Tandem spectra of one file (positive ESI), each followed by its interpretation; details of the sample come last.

Scan(title="S1", precursor_mz=216.0877, msms={97.0707: 5, 101.0082: 9, 101.0247: (11, "C4H5O3+"), 106.0672: 7, 108.0779: 7, 114.0350: 6, 114.0552: (15, "C5H8NO2+"), 116.0685: (11, "C5H10NO2+"), 118.0654: (6, "C8H8N+ loss of CH6O5"), 124.0718: 11, 138.0964: 9, 152.0722: 9, 153.0623: 5, 158.0651: 8, 170.0387: 6, 170.0837: 37, 171.0812: 9, 181.0879: 6, 183.0917: 6, 198.0769: (100, "C9H12NO4+ loss of H2O"), 199.0812: 8})
-> Ion C9H14NO5+, likely [M+H]+ of C9H13NO5; structure open. A better scan would help confirm this. RT 0.8 min.

Scan(title="S2", precursor_mz=207.0763, msms={95.0456: 6, 95.0642: 10, 112.0712: 5, 119.0599: (13, "C7H7N2+ loss of C3H4O3"), 120.0815: (12, "C8H10N+ loss of C2HNO3"), 135.0974: 4, 137.0333: (5, "C6H5N2O2+ loss of C4H6O"), 137.0671: 24, 143.0630: 7, 161.0706: (32, "C9H9N2O+ loss of CH2O2"), 162.0537: (7, "C9H8NO2+ loss of CH3NO"), 162.0810: 7, 175.0125: 4, 179.0801: (100, "C9H11N2O2+ loss of CO"), 180.0825: 12, 181.0891: 7, 187.0840: 4})
-> Tentative composition C10H11N2O3+. RT 1.0 min.

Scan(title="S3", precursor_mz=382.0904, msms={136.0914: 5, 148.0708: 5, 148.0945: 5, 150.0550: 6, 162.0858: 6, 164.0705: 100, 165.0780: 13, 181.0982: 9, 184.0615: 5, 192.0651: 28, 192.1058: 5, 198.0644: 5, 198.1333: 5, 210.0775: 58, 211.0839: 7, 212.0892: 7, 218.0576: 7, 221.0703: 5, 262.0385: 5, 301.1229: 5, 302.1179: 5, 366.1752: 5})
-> Ranked ion formulas (unconfirmed): C12H20N3O9S+ (93% of fragment height). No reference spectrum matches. RT 1.1 min.

Scan(title="S4", precursor_mz=207.0775, msms={95.0578: 5, 113.0446: 3, 119.0629: 8, 134.0472: 3, 136.0775: 5, 137.0708: (13, "C7H9N2O+ loss of C3H2O2"), 138.0739: 6, 144.0858: 3, 153.0596: 3, 161.0720: (11, "C9H9N2O+ loss of CH2O2"), 162.0717: 3, 162.1203: 3, 165.0340: 3, 167.9927: 3, 179.0819: (100, "C9H11N2O2+ loss of CO"), 180.0437: 4, 180.0833: 8})
-> Tentative composition C10H11N2O3+. A better scan would help confirm this. RT 1.2 min.

Scan(title="S5", precursor_mz=180.0653, msms={105.0328: (100, "C7H5O+ benzoyl"), 105.0607: 6, 106.0346: 11, 106.0653: (11, "C7H8N+ loss of C2H2O3"), 121.0304: 6, 134.0266: 6, 134.0590: (17, "C8H8NO+ loss of CH2O2"), 161.0723: 8})
-> [M+H]+ of C9H9NO3, probably Hippuric acid, O=C(O)CNC(=O)c1ccccc1. Likely class: Benzene and substituted derivatives. RT 1.4 min.
Chance of each structure for C9H9NO3 [M+H]+: 74% Hippuric acid, O=C(O)CNC(=O)c1ccccc1; 26% other

Scan(title="S6", precursor_mz=333.1423, msms={150.0574: 7, 157.0782: 4, 199.1270: 5, 210.0887: 7, 214.1092: 5, 227.1191: (30, "C14H15N2O+"), 228.0516: 7, 228.1193: 20, 229.1023: 5, 229.1242: 5, 242.0898: 5, 245.1287: (7, "C14H17N2O2+ loss of C3H4O3"), 255.1117: (38, "C15H15N2O2+ loss of C2H6O3"), 256.1171: 13, 257.0875: 5, 260.9557: 5, 273.0724: (5, "C15H13O5+ loss of C2H8N2"), 273.1247: (100, "C15H17N2O3+ loss of C2H4O2"), 274.1160: 35, 275.1166: 6, 299.0853: 6, 315.1316: (23, "C17H19N2O4+ loss of H2O")})
-> The ion is C17H21N2O5+. A better scan would help confirm this. RT 2.0 min.
Chance of each structure for C17H20N2O5 [M+H]+: 6% CC1=C(CCC(=O)O)C(=O)NC1=Cc1[nH]cc(CCC(=O)O)c1C (in silico); 4% CCC1=C(C)C(=O)NC1=Cc1[nH]c(C(=O)O)c(CCC(=O)O)c1C; 90% other

Scan(title="S7", precursor_mz=291.1341, msms={172.1049: 7, 183.0959: 5, 185.1087: (6, "C12H13N2+"), 186.1183: 21, 187.0921: 6, 199.1210: (23, "C13H15N2+ loss of C2H4O4"), 201.1035: (5, "C12H13N2O+ loss of C3H6O3"), 211.1153: 5, 214.1077: (19, "C10H16NO4+ loss of C5H3N"), 215.1172: (5, "C13H15N2O+ loss of C2H4O3"), 218.0988: 5, 227.0768: 6, 227.1183: (44, "C14H15N2O+ loss of CH2O2 + H2O"), 228.1186: 10, 229.1311: (6, "C14H17N2O+ loss of CH2O3"), 245.1262: (29, "C14H17N2O2+ loss of CH2O2"), 255.1091: 9, 257.0817: 5, 273.1233: (100, "C15H17N2O3+ loss of H2O"), 274.1290: 26, 275.1378: 25, 291.1361: (21, "precursor")})
-> Ion C15H19N2O4+, likely [M+H]+ of C15H18N2O4; structure open. RT 2.2 min.
Chance of each structure for C15H18N2O4 [M+H]+: 10% Cn1c(CCCO)c(CO)c2c1C(=O)C=C(N1CC1)C2=O; 90% other

Scan(title="S8", precursor_mz=279.0965, msms={95.0864: (6, "C7H11+"), 106.0596: 6, 134.0592: (21, "C8H8NO+"), 149.0248: (10, "C8H5O3+"), 159.0355: 3, 159.0597: 3, 162.0542: (8, "C9H8NO2+"), 163.0581: 4, 187.0869: (30, "C11H11N2O+ loss of C2H4O4"), 188.0918: 3, 192.0826: 3, 215.0807: (100, "C12H11N2O2+ loss of CH2O2 + H2O"), 216.0800: 14, 217.1038: 4, 220.0958: 3, 230.0668: 3, 243.0772: (51, "C13H11N2O3+ loss of 2 H2O"), 244.0760: 10, 247.0779: 3, 260.0897: 3, 261.0912: 4, 262.0886: 4})
-> Ion C13H15N2O5+, likely [M+H]+ of C13H14N2O5; structure open. RT 2.3 min.

Scan(title="S9", precursor_mz=279.0980, msms={107.0766: 3, 134.0546: 10, 135.0601: 3, 149.0243: (8, "C8H5O3+"), 159.0938: 3, 162.0508: 13, 167.0514: 2, 173.0543: 3, 173.0731: 3, 187.0488: 2, 187.0874: (29, "C11H11N2O+ loss of C2H4O4"), 188.0836: 4, 215.0266: 4, 215.0814: (100, "C12H11N2O2+ loss of CH2O2 + H2O"), 216.0842: 17, 234.0777: (5, "C12H12NO4+ loss of CH3NO"), 243.0392: 3, 243.0766: (31, "C13H11N2O3+ loss of 2 H2O"), 244.0698: 2, 259.1006: 2, 262.0939: 5, 279.1015: 3})
-> Ion C13H15N2O5+, likely [M+H]+ of C13H14N2O5; structure open. RT 2.3 min.

Scan(title="S10", precursor_mz=242.0680, msms={97.1058: 4, 122.0612: (22, "C7H8NO+"), 126.0921: (10, "C7H12NO+"), 134.0556: 5, 136.0367: 5, 139.0374: 4, 150.0317: 19, 150.0547: (100, "C8H8NO2+ loss of C2H4O4"), 151.0569: 22, 163.0500: 5, 178.0504: (12, "C9H8NO3+ loss of CH2O2 + H2O"), 179.0571: 4, 180.1009: 4, 182.0525: 4, 182.0728: 7, 185.0409: 5, 195.8948: 4, 196.0621: (44, "C9H10NO4+ loss of CH2O2"), 197.0701: 5, 198.0965: 5, 209.0882: 4, 224.0536: (4, "C10H10NO5+ loss of H2O")})
-> Tentative composition C10H12NO6+. A better scan would help confirm this. RT 2.3 min.
Chance of each structure for C10H11NO6 [M+H]+: 22% COc1cc(CC(=O)O)c([N+](=O)[O-])cc1OC; 78% other

Scan(title="S11", precursor_mz=212.0912, msms={96.0819: (10, "C6H10N+"), 104.0552: 7, 105.0348: (6, "C7H5O+"), 106.0640: (7, "C7H8N+"), 120.0857: 11, 121.0842: 10, 122.0978: (8, "C8H12N+ loss of C2H2O4"), 124.0715: 12, 124.1215: 6, 127.0802: 6, 134.0602: (32, "C8H8NO+ loss of C2H6O3"), 135.0641: 8, 136.0734: 8, 137.0596: (12, "C8H9O2+ loss of C2H5NO2"), 148.0616: (6, "C5H10NO4+ loss of C5H4"), 150.0589: 7, 152.0698: (100, "C8H10NO2+ loss of C2H4O2"), 153.0762: 9, 164.1057: 8, 179.0840: 7, 187.0880: 10, 194.0863: 12})
-> Ion C10H14NO4+, likely [M+H]+ of C10H13NO4; structure open. RT 2.4 min.

Scan(title="S12", precursor_mz=184.0969, msms={96.0454: (4, "C5H6NO+ loss of C4H8O2"), 96.0791: (33, "C6H10N+ loss of C3H4O3"), 106.0651: (12, "C7H8N+ loss of C2H6O3"), 107.0699: (19, "C4H11O3+ loss of C5H3N"), 108.0825: 5, 110.0174: 4, 110.0632: 41, 110.0959: (10, "C7H12N+ loss of C2H2O3"), 120.0814: (8, "C8H10N+ loss of CH2O2 + H2O"), 122.0592: (8, "C7H8NO+ loss of C2H6O2"), 122.0955: (5, "C8H12N+ loss of CH2O3"), 123.0603: 6, 124.0765: (100, "C7H10NO+ loss of C2H4O2"), 125.0774: 15, 136.0753: (33, "C8H10NO+ loss of CH4O2"), 138.0924: (55, "C8H12NO+ loss of CH2O2"), 139.0797: 7, 149.0604: (6, "C9H9O2+ loss of H2O + NH3"), 166.0475: 5, 166.0839: (8, "C9H12NO2+ loss of H2O"), 172.0474: 4, 184.0959: (14, "precursor")})
-> Ion C9H14NO3+, likely [M+H]+ of C9H13NO3; structure open. RT 2.6 min.

Scan(title="S13", precursor_mz=333.1438, msms={213.0607: 9, 215.0670: (10, "C8H11N2O5+"), 217.1037: 10, 226.1027: 9, 227.1163: (27, "C14H15N2O+"), 228.1003: (10, "C14H14NO2+"), 241.0932: 12, 245.1301: (19, "C14H17N2O2+ loss of C3H4O3"), 253.0977: (17, "C15H13N2O2+ loss of C2H8O3"), 255.1160: 32, 256.1147: (11, "C12H18NO5+ loss of C5H3N"), 257.1132: (8, "C11H17N2O5+ loss of C6H4"), 267.1151: (8, "C16H15N2O2+ loss of CH6O3"), 269.1256: 9, 273.1239: (100, "C15H17N2O3+ loss of C2H4O2"), 274.1022: 19, 275.1448: 17, 285.1164: 11, 286.1227: 8, 299.1001: (12, "C16H15N2O4+ loss of CH6O"), 315.1284: 22, 333.1389: 11})
-> Tentative composition C17H21N2O5+. This ion alone may not settle the call. RT 2.7 min.

Scan(title="S14", precursor_mz=365.1350, msms={138.0537: (34, "C7H8NO2+"), 166.0486: (34, "C8H8NO3+"), 182.0851: 31, 208.0597: (45, "C10H10NO4+"), 226.0830: 60, 227.0876: (34, "C6H15N2O7+"), 240.1008: (39, "C15H14NO2+"), 241.0984: (93, "C14H13N2O2+"), 242.1033: 27, 255.1151: 29, 256.0969: (34, "C15H14NO3+"), 268.0930: 35, 269.0920: (57, "C15H13N2O3+ loss of C2H8O4"), 283.1040: 26, 284.0939: (34, "C16H14NO4+ loss of CH7NO3"), 287.1002: (64, "C15H15N2O4+ loss of C2H6O3"), 288.1098: 27, 301.1183: (82, "C16H17N2O4+ loss of CH2O2 + H2O"), 302.1150: 22, 311.0989: 22, 319.1314: (26, "C16H19N2O5+ loss of CH2O2"), 347.1214: (100, "C17H19N2O6+ loss of H2O")})
-> Tentative composition C17H21N2O7+. This ion alone may not settle the call. RT 2.8 min.

Scan(title="S15", precursor_mz=347.1221, msms={138.0546: (28, "C7H8NO2+"), 164.0730: 22, 182.0830: 27, 198.0913: (38, "C13H12NO+"), 208.0618: (54, "C10H10NO4+"), 214.0875: (27, "C13H12NO2+"), 226.0850: (79, "C14H12NO2+"), 227.0850: 37, 240.1005: (26, "C15H14NO2+"), 241.0972: (100, "C14H13N2O2+"), 242.1027: 34, 255.1117: (24, "C15H15N2O2+ loss of C2H4O4"), 256.0957: (49, "C15H14NO3+ loss of C2H5NO3"), 259.1072: (25, "C14H15N2O3+ loss of C3H4O3"), 268.0952: (43, "C16H14NO3+ loss of CH5NO3"), 269.0947: 25, 283.1052: (25, "C16H15N2O3+ loss of CH2O2 + H2O"), 284.0934: (36, "C16H14NO4+ loss of CH5NO2"), 287.1032: (58, "C15H15N2O4+ loss of C2H4O2"), 301.1156: (37, "C16H17N2O4+ loss of CH2O2"), 319.1219: 21, 347.1235: (26, "precursor")})
-> Ion C17H19N2O6+, likely [M+H]+ of C17H18N2O6; structure open. RT 2.8 min.

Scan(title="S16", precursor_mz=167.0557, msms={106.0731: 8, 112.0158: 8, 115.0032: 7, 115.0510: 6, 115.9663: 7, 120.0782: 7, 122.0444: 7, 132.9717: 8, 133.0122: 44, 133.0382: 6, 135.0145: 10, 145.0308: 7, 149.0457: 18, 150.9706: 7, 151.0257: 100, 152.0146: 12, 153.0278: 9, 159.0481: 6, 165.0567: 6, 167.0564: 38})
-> Tentative composition C5H11O6+. A better scan would help confirm this. Much of the strong signal is not assigned to this ion. RT 3.1 min.

Scan(title="S17", precursor_mz=210.0870, msms={95.0609: (4, "C5H7N2+"), 109.0760: 2, 120.0596: 4, 122.0711: (12, "C6H8N3+ loss of C3H4O3"), 123.0559: 3, 134.0703: (7, "C7H8N3+ loss of C2H4O3"), 135.0673: 3, 136.0871: (6, "C7H10N3+ loss of C2H2O3"), 137.0664: 4, 146.0657: 4, 161.0765: 3, 162.0542: 2, 164.0823: (100, "C8H10N3O+ loss of CH2O2"), 165.0854: 15, 166.0905: 3, 178.0624: 2, 184.0453: 2, 186.9954: 2, 188.0511: 2, 194.1186: 2, 199.0865: 2, 200.0790: 3})
-> Ion C9H12N3O3+, likely [M+H]+ of C9H11N3O3; structure open. RT 3.2 min.
Chance of each structure for C9H11N3O3 [M+H]+: 19% 4-pyrimidin-2-ylmorpholine-3-carboxylic acid, O=C(O)C1COCCN1c1ncccn1; 4% 2-morpholin-4-ylpyrimidine-4-carboxylic acid, O=C(O)c1ccnc(N2CCOCC2)n1; 77% other

Scan(title="S18", precursor_mz=337.1747, msms={124.0764: (11, "C7H10NO+"), 134.0592: 3, 136.0759: (41, "C8H10NO+"), 137.0769: 2, 138.0907: 3, 148.0455: 2, 148.0770: (14, "C9H10NO+"), 152.0695: (6, "C8H10NO2+"), 154.0886: 3, 164.0714: (100, "C9H10NO2+"), 165.0753: 14, 166.0865: (16, "C9H12NO2+"), 182.0825: (18, "C9H12NO3+"), 184.0964: 2, 194.0803: (11, "C10H12NO3+"), 212.0890: 3, 231.1492: (8, "C14H19N2O+"), 256.0543: 2, 257.1149: 2, 259.1425: 4, 273.1634: 2, 275.1389: 3})
-> Tentative composition C17H25N2O5+. RT 3.4 min.

Scan(title="S19", precursor_mz=303.1323, msms={162.0529: (36, "C9H8NO2+"), 200.1083: (34, "C13H14NO+"), 212.1045: 39, 213.0998: (45, "C13H13N2O+ loss of C3H6O3"), 214.0726: 26, 215.0812: (33, "C12H11N2O2+ loss of C4H8O2"), 226.0714: 25, 227.0862: 30, 227.1172: (48, "C14H15N2O+ loss of C2H4O3"), 228.0928: 51, 229.0988: (38, "C13H13N2O2+ loss of C3H6O2"), 229.1356: (34, "C14H17N2O+ loss of C2H2O3"), 240.0929: 36, 241.0935: 71, 242.1021: 28, 243.1103: (71, "C14H15N2O2+ loss of C2H4O2"), 255.1122: (78, "C15H15N2O2+ loss of CH4O2"), 256.0970: (77, "C15H14NO3+ loss of CH5NO"), 257.1297: (100, "C15H17N2O2+ loss of CH2O2"), 258.1134: (84, "C15H16NO3+ loss of CH3NO"), 272.0432: 45, 285.1222: (44, "C16H17N2O3+ loss of H2O")})
-> Ion C16H19N2O4+, likely [M+H]+ of C16H18N2O4; structure open. RT 3.4 min.

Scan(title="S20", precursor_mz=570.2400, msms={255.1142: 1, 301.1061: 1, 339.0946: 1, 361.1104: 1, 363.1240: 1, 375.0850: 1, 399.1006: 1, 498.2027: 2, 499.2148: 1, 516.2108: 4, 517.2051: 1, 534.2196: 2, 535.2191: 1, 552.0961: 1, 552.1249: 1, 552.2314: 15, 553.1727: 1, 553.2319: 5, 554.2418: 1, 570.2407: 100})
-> Precursor loses H2O to 552.2314, 2 H2O to 534.2196, 3 H2O to 516.2108. No confident formula. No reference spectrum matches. RT 3.5 min.

Scan(title="S21", precursor_mz=908.5920, msms={339.2673: 5, 464.2815: 100, 465.2854: 28, 466.2826: 8, 482.2917: 15, 483.2958: 4, 500.3029: (11, "C29H42NO6+"), 501.3069: 3})
-> Tentative composition C52H82N3O10+. This ion alone may not settle the call. RT 4.4 min.

Scan(title="S22", precursor_mz=343.1647, msms={173.0765: 4, 182.1002: 3, 184.1067: 4, 187.0863: (4, "C11H11N2O+"), 199.0890: 4, 199.1226: (5, "C13H15N2+"), 212.0978: 10, 227.0789: (9, "C13H11N2O2+"), 227.1203: 30, 228.1241: 5, 229.1318: (14, "C14H17N2O+"), 237.1065: 4, 240.0867: 11, 241.0974: (9, "C14H13N2O2+"), 255.1122: (100, "C15H15N2O2+ loss of C4H8O2"), 256.1096: 14, 257.1266: (60, "C15H17N2O2+ loss of C4H6O2"), 258.1301: 7, 283.1073: (6, "C16H15N2O3+ loss of C3H8O"), 284.1145: 4, 285.1122: (4, "C17H17O4+ loss of C2H6N2"), 303.1423: 4})
-> Ion C19H23N2O4+, likely [M+H]+ of C19H22N2O4; structure open. A better scan would help confirm this. RT 4.4 min.

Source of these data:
Source given for the study: animalia
Acquired on: maXis
Preparation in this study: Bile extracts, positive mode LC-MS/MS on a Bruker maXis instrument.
Material: bile
Method: positive mode LC-MS/MS, maXis
Data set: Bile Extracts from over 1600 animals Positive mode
